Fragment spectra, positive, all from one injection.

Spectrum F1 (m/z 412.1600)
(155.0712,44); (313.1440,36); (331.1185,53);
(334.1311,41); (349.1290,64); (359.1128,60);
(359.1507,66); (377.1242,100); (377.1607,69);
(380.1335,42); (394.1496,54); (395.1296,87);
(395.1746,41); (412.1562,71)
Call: Neutral losses: H2O to 394.1496, CH4O to 380.1335, H2O + NH3 to 377.1242. No confident formula. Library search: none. Eluted at 4.4 min.

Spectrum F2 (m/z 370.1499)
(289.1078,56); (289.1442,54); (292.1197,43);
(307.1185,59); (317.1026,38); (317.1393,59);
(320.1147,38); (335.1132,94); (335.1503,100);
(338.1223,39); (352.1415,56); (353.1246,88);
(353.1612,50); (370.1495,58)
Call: Composition C17H24NO8+; not identified further. Eluted at 4.4 min.

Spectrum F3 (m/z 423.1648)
(227.1078,40) "C15H15O2+"; (239.1075,41) "C16H15O2+"; (285.1133,39) "C17H17O4+";
(299.1289,42) "C18H19O4+"; (327.1241,38) "C19H19O5+"; (341.1397,41) "C20H21O5+";
(359.1092,39); (359.1556,47); (373.1379,39);
(387.1474,50); (391.1507,59); (405.1196,52);
(405.1651,100); (406.1522,39)
Call: C21H27O9+; most likely C21H26O9 as [M+H]+. No structure assigned. Eluted at 4.4 min.

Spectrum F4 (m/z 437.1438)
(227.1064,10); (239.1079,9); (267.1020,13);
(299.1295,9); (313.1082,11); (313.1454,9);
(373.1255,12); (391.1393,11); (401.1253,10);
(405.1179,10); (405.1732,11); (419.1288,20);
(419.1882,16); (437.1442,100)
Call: Best ion formula, uncertain: C19H26NaO10+. This ion alone may not settle the call. Eluted at 4.4 min.

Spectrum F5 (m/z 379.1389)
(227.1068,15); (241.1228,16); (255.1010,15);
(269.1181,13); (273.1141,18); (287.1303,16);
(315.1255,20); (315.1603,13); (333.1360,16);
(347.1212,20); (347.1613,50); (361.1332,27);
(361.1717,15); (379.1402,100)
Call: Composition C19H23O8+; not identified further. This scan alone may not settle the call. Eluted at 4.6 min.

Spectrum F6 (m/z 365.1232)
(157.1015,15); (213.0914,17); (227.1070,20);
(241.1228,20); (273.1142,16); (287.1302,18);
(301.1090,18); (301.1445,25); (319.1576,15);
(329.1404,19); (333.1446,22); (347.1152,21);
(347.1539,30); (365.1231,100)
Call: Probably not a sample metabolite as such: calcium adduct ion, CaC16H25N2O3S+. Eluted at 4.6 min.

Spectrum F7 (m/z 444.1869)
(257.1179,29); (285.1129,34) "C17H17O4+"; (303.1236,32) "C17H19O5+";
(313.1077,29) "C18H17O5+"; (317.1395,31) "C18H21O5+"; (331.1181,46) "C18H19O6+";
(345.1342,48) "C19H21O6+"; (349.1295,45) "C18H21O7+"; (363.1451,49) "C19H23O7+";
(377.1244,40) "C19H21O8+"; (381.1589,32); (391.1390,65) "C20H23O8+";
(409.1525,100); (427.1616,33) "C20H27O10+"
Call: C20H30NO10+; most likely C20H26O10 as [M+NH4]+. No structure assigned. Eluted at 4.6 min.

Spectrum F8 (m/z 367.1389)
(173.0964,20) "C12H13O+"; (201.0912,22) "C13H13O2+"; (215.1069,24) "C14H15O2+";
(243.1019,27) "C15H15O3+"; (257.1173,23) "C16H17O3+"; (275.1290,23) "C16H19O4+";
(285.1133,21) "C17H17O4+"; (289.1090,25); (303.1237,39) "C17H19O5+";
(321.1351,24); (331.1183,24) "C18H19O6+"; (335.1214,24);
(349.1307,42); (367.1395,100) "precursor"
Call: C18H23O8+; most likely C18H22O8 as [M+H]+. No structure assigned. Eluted at 4.7 min.

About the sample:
Source given for the study: environmental samples
Mass spectrometer: Q Exactive
Sample: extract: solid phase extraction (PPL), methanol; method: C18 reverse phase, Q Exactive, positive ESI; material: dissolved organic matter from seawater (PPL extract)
Dataset: Lab ETNP 2017 and 2018
